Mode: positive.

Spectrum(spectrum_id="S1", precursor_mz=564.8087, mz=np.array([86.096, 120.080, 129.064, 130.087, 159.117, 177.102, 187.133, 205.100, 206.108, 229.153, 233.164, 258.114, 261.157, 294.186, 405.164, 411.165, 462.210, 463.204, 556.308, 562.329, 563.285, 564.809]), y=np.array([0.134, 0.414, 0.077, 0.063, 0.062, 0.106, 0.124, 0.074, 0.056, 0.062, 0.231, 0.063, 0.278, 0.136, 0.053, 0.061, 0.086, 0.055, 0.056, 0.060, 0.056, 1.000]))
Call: Small ions: 159.117 C12H15+, 86.096 C5H12N+. Formula: undetermined. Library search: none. It comes off at 228 s.

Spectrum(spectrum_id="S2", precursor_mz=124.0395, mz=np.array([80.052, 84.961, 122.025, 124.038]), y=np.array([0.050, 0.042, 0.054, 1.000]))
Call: Ion formula probably C6H6NO2+. It comes off at 229 s.

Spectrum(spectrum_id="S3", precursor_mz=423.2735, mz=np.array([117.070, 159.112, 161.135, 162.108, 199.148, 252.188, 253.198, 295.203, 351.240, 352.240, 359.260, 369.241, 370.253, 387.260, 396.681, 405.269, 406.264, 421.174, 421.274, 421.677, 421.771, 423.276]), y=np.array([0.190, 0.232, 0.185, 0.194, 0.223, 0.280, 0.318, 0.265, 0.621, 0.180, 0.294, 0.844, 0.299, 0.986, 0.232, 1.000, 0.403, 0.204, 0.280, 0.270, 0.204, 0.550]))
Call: Precursor loses 3 H2O to 369.241. Ion formula C24H39O6+; adduct and structure open. Some main peaks are unassigned, so the spectrum may be mixed. It comes off at 231 s.

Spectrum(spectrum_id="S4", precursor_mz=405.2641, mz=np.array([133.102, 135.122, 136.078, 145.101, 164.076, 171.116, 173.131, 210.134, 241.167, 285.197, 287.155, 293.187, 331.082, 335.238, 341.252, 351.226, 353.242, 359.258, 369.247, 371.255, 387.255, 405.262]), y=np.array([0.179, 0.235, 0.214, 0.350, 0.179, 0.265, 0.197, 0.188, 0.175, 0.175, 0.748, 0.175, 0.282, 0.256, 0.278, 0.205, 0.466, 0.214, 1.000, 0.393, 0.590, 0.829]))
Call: Precursor loses H2O to 387.255, CH2O2 to 359.258. Likely formula C24H36O5 ([M+H]+, ion C24H37O5+). Some main peaks are unassigned, so the spectrum may be mixed. It comes off at 232 s.

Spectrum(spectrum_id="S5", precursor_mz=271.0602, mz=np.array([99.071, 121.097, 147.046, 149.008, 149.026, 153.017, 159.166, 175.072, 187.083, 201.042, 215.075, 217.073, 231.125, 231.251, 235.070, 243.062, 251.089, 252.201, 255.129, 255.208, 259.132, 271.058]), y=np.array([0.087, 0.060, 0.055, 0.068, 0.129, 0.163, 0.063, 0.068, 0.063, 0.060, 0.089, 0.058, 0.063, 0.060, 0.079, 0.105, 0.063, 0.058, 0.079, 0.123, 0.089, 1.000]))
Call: Ion formula probably C15H11O5+. It comes off at 242 s.

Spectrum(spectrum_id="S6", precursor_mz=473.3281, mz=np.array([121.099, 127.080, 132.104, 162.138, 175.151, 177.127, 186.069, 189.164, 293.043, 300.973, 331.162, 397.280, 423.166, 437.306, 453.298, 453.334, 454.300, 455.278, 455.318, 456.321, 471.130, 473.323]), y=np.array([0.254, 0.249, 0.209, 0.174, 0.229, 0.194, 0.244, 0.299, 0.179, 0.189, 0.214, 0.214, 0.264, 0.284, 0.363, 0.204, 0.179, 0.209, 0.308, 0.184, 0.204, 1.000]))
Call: Precursor loses H2O to 455.318, 2 H2O to 437.306. Ion formula probably C29H45O5+. Some main peaks are unassigned, so the spectrum may be mixed. It comes off at 244 s.

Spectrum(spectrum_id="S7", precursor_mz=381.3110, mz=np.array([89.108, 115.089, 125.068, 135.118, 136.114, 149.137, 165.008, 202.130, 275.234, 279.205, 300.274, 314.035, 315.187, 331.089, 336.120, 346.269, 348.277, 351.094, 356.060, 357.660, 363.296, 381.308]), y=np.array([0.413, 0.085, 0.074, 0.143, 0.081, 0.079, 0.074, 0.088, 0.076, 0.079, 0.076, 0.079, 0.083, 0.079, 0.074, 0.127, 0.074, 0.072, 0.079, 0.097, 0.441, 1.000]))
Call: Small ions: 135.118 C10H15+, 89.108 C4H13N2+. Formula: undetermined. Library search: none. It comes off at 247 s.

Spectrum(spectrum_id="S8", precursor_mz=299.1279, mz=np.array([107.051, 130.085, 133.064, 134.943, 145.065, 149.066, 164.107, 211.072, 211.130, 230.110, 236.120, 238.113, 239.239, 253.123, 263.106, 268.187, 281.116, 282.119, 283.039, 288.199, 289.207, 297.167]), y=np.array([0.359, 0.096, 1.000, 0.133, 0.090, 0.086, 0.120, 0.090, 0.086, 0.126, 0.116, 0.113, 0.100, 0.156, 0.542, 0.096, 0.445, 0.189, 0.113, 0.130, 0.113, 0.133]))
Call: Precursor loses H2O to 281.116, 2 H2O to 263.106, CH2O2 to 253.123. [M+H]+ of C18H18O4; a weak lead is Enterolactone, O=C1OCC(Cc2cccc(O)c2)C1Cc1cccc(O)c1 or something close to it. Confidence 0.55. It comes off at 249 s.
Ranked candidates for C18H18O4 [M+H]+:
34% Enterolactone, O=C1OCC(Cc2cccc(O)c2)C1Cc1cccc(O)c1
66% something else

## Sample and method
Source: Mus musculus
Instrument: Bruker impact HD (Q-TOF)
Preparation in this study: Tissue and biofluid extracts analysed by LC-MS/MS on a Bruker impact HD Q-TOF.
Time: embryonic day 17.5
Treatment: poly(I:C) (maternal immune stimulation)
Project: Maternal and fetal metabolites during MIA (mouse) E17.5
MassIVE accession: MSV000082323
